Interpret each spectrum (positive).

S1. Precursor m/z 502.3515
55.054	24	C4H7+
57.069	12	C4H9+
67.039	8
69.070	100	C5H9+
76.039	21	C2H6NO2+
77.039	8	C6H5+
81.070	24	C6H9+
83.085	10	C6H11+
91.054	17	C7H7+
97.063	7
105.070	10	C8H9+
109.067	11
109.101	14	C8H13+
119.084	8
121.100	8
123.081	9	C8H11O+
131.083	9
145.099	9
147.116	20	C11H15+
157.098	11
161.130	11
226.132	8
Annotation: Tentative composition C30H48NO5+. RT 548 s.

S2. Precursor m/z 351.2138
97.100	2
153.052	1	C6H10NaO3+ loss of C12H22O2
195.097	2
206.128	1
209.116	1	C12H17O3+ loss of C6H15NaO2
225.110	1	C10H18NaO4+ loss of C8H14O
277.137	1
289.214	1	C17H30NaO2+ loss of CH2O3
307.154	1
307.225	1
333.203	5	C18H30NaO4+ loss of H2O
351.214	100	C18H32NaO5+ (precursor)
Annotation: Tentative composition C18H32NaO5+. RT 549 s.

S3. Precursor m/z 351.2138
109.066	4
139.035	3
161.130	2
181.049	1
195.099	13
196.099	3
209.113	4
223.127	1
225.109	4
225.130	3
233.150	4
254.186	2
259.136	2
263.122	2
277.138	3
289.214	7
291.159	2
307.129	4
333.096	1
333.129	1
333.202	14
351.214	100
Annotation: Neutral losses: H2O to 333.202. No formula scored well. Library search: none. RT 549 s.

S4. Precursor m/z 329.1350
71.083	7
81.070	8	C6H9+
98.984	53
101.070	17
109.101	29	C8H13+
117.071	10
155.110	15
223.164	12
232.093	14
311.125	100	C17H20NaO4+ loss of H2O
329.134	13	C17H22NaO5+ (precursor)
Annotation: Tentative composition C17H22NaO5+. This scan alone may not settle the call. RT 550 s.

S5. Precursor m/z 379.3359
57.070	34	C4H9+
69.070	71	C5H9+
81.068	9
83.085	48	C6H11+
88.077	6
95.086	6	C7H11+
123.115	8
125.133	63	C9H17+
133.101	20	C10H13+
145.102	8	C11H13+
161.131	17
185.010	6
187.145	6
199.149	9
241.192	7
245.224	6
253.193	43
255.211	12	C19H27+ loss of C9H16
281.230	9
283.240	8
309.256	16
379.334	100	C28H43+ (precursor)
Annotation: The ion is C28H43+. Likely class: Steroids and steroid derivatives. This scan alone may not settle the call. RT 550 s.
Chance of each structure: Ergosterol, CC(C)C(C)C=CC(C)C1CCC2C3=CC=C4CC(O)CCC4(C)C3CCC21C as [M+H-H2O]+ 0.23; CC(C)C(C)C=CC(C)C1CCC2C3C(O)C=C4CC(O)CCC4(C)C3CCC12C as [M+H-2H2O]+ 0.07; CC1=C(C=CC2=CCCC3(C)C2CCC3C(C)C=CC(C)C(C)C)CC(O)CC1 as [M+H-H2O]+ 0.04; ergosta-7,22-diene-3beta,6beta-diol, CC(C)C(C)C=CC(C)C1CCC2C3=CC(O)C4CC(O)CCC4(C)C3CCC21C as [M+H-2H2O]+ 0.03; other 0.63

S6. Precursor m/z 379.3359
41.038	28
55.054	13	C4H7+
57.070	23	C4H9+
67.054	9	C5H7+
69.070	100	C5H9+
79.054	11	C6H7+
81.068	11
83.086	23	C6H11+
91.055	11
93.070	15	C7H9+
95.085	19	C7H11+
105.071	10	C8H9+
109.100	7	C8H13+
117.068	6
131.086	14	C10H11+
133.101	5	C10H13+
143.087	5
145.102	10	C11H13+
157.098	4
159.115	25
201.162	6
Annotation: The ion is C28H43+. Likely class: Steroids and steroid derivatives. This scan alone may not settle the call. RT 550 s.
Chance of each structure: Ergosterol, CC(C)C(C)C=CC(C)C1CCC2C3=CC=C4CC(O)CCC4(C)C3CCC21C as [M+H-H2O]+ 0.23; CC(C)C(C)C=CC(C)C1CCC2C3C(O)C=C4CC(O)CCC4(C)C3CCC12C as [M+H-2H2O]+ 0.07; CC1=C(C=CC2=CCCC3(C)C2CCC3C(C)C=CC(C)C(C)C)CC(O)CC1 as [M+H-H2O]+ 0.04; ergosta-7,22-diene-3beta,6beta-diol, CC(C)C(C)C=CC(C)C1CCC2C3=CC(O)C4CC(O)CCC4(C)C3CCC21C as [M+H-2H2O]+ 0.03; other 0.63

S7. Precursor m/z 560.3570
69.069	9
134.045	35	C4H8NO4+
149.097	5	C10H13O+
159.114	7
161.094	4
199.147	7	C15H19+
205.197	6
215.147	5
251.179	4	C19H23+
348.290	5	C22H38NO2+
381.315	9	C27H41O+ loss of C5H9NO6
391.296	9
393.316	5	C28H41O+ loss of C4H9NO6
399.326	8	C27H43O2+ loss of C5H7NO5
401.306	7
409.307	15
427.320	32	C28H43O3+ loss of C4H7NO4
490.354	4
516.329	5
542.346	10	C32H48NO6+ loss of H2O
543.352	4
560.357	100	C32H50NO7+ (precursor)
Annotation: Likely formula C32H49NO7 ([M+H]+, ion C32H50NO7+). This scan alone may not settle the call. RT 551 s.

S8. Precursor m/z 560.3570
57.068	7
69.070	17	C5H9+
70.028	12	C3H4NO+
83.084	12
88.039	14	C3H6NO2+
107.084	9
116.034	11	C4H6NO3+
125.133	9	C9H17+
134.044	100	C4H8NO4+
159.118	6
209.136	6
227.178	11	C17H23+
269.187	9
285.186	14
377.321	9	C28H41+ loss of C4H9NO7
381.314	17	C27H41O+ loss of C5H9NO6
383.296	8
391.293	6
393.311	9
401.304	17	C26H41O3+ loss of C6H9NO4
409.304	9
427.319	32	C28H43O3+ loss of C4H7NO4
Annotation: Likely formula C32H49NO7 ([M+H]+, ion C32H50NO7+). RT 551 s.

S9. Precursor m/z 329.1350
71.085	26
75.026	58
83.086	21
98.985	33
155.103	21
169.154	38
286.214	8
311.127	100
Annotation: Tentative composition C17H22NaO5+. This scan alone may not settle the call. RT 551 s.

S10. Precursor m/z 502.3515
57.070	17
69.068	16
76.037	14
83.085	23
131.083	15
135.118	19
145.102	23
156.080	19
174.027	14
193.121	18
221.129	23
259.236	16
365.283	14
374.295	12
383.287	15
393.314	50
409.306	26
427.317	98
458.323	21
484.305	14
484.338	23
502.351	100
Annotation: The ion is C30H48NO5+. This scan alone may not settle the call. RT 551 s.

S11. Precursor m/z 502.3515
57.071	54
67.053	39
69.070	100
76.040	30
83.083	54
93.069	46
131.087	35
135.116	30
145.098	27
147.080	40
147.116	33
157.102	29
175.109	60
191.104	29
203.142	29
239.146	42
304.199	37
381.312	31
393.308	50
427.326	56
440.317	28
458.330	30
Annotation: The ion is C30H48NO5+. This scan alone may not settle the call. RT 552 s.

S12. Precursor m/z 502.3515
55.055	12	C4H7+
57.071	37	C4H9+
67.055	10
69.070	100	C5H9+
71.086	10	C5H11+
81.069	28	C6H9+
83.084	48
91.053	7
95.084	12
107.085	10	C8H11+
109.100	7	C8H13+
119.084	23
121.103	15
129.068	10
149.098	14
149.131	9
157.100	17
197.108	12
197.138	14
198.113	9	C10H16NO3+
286.138	12
393.320	8
Annotation: Tentative composition C30H48NO5+. RT 552 s.

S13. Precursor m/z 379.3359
57.070	38	C4H9+
67.055	17
69.069	71	C5H9+
71.085	12	C5H11+
81.070	15	C6H9+
83.085	18	C6H11+
105.069	16	C8H9+
119.084	16
125.131	65
145.100	10
157.102	12	C12H13+
159.118	23
173.130	10
187.150	11
197.133	21	C15H17+ loss of C13H26
253.196	35	C19H25+ loss of C9H18
255.207	18
271.242	14	C20H31+ loss of C8H12
285.256	9
295.242	30	C22H31+ loss of C6H12
309.259	18
379.335	100	C28H43+ (precursor)
Annotation: Tentatively Ergosterol, CC(C)C(C)C=CC(C)C1CCC2C3=CC=C4CC(O)CCC4(C)C3CCC21C (C28H44O, [M+H-H2O]+). RT 552 s.
Chance of each structure: Ergosterol, CC(C)C(C)C=CC(C)C1CCC2C3=CC=C4CC(O)CCC4(C)C3CCC21C as [M+H-H2O]+ 0.56; ergosta-7,22-diene-3beta,6beta-diol, CC(C)C(C)C=CC(C)C1CCC2C3=CC(O)C4CC(O)CCC4(C)C3CCC21C as [M+H-2H2O]+ 0.08; CC(C)C(C)C=CC(C)C1CCC2C3=C(CCC21C)C1(C)CCC(O)CC1C=C3 as [M+H-H2O]+ 0.05; CC(C)C(C)C=CC(C)C1CCC2=C3C=CC4CC(O)CCC4(C)C3CCC21C as [M+H-H2O]+ 0.04; other 0.27

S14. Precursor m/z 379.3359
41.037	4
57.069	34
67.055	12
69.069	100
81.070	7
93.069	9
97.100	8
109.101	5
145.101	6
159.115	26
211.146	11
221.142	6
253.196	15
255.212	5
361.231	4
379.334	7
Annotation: The ion is C28H43+. This scan alone may not settle the call. RT 552 s.

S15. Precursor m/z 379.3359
41.037	19
55.055	15	C4H7+
69.069	100	C5H9+
81.070	18	C6H9+
83.084	15
95.084	12
107.085	16	C8H11+
109.100	9	C8H13+
121.103	4
143.083	4
145.101	12	C11H13+
149.131	9
155.085	4	C12H11+
159.118	5
161.135	6
169.101	5	C13H13+
173.134	5
181.096	6
Annotation: The ion is C28H43+. Likely class: Steroids and steroid derivatives. This scan alone may not settle the call. RT 552 s.
Chance of each structure: Ergosterol, CC(C)C(C)C=CC(C)C1CCC2C3=CC=C4CC(O)CCC4(C)C3CCC21C as [M+H-H2O]+ 0.23; CC(C)C(C)C=CC(C)C1CCC2C3C(O)C=C4CC(O)CCC4(C)C3CCC12C as [M+H-2H2O]+ 0.07; CC1=C(C=CC2=CCCC3(C)C2CCC3C(C)C=CC(C)C(C)C)CC(O)CC1 as [M+H-H2O]+ 0.04; ergosta-7,22-diene-3beta,6beta-diol, CC(C)C(C)C=CC(C)C1CCC2C3=CC(O)C4CC(O)CCC4(C)C3CCC21C as [M+H-2H2O]+ 0.03; other 0.63

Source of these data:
Organism: Penicillium atrosanguineum
Instrument: 6545 Q-TOF LC/MS
Preparation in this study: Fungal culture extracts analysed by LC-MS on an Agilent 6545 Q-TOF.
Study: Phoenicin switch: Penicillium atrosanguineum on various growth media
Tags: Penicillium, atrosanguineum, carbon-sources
